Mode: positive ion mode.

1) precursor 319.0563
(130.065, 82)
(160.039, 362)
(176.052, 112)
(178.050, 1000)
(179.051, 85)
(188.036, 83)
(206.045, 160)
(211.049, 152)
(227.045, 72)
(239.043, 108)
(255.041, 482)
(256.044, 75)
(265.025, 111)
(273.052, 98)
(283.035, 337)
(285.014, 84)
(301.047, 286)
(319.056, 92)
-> Assigned ions: 227.045 C12H7N2O3+, 211.049 C12H7N2O2+, 206.045 C10H8NO4+, 178.050 C9H8NO3+, 160.039 C9H6NO2+, 130.065 C9H8N+. Ion C14H11N2O7+, likely [M+H]+ of C14H10N2O7; structure open. (p = 0.75). Elutes at 168 s.

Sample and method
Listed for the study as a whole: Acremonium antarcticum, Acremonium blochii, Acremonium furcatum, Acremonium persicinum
Acquired on: impact HD
Preparation in this study: Fungi grown on Cheerios-based medium, extracted, analysed by LC-MS/MS on a Bruker impact HD QTOF.
Method: LC-MS/MS, Bruker impact HD
Medium: Cheerios-based medium
Project: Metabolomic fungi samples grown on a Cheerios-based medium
Tags: Metabolomic, fungi, Microbes, Cheerios
MassIVE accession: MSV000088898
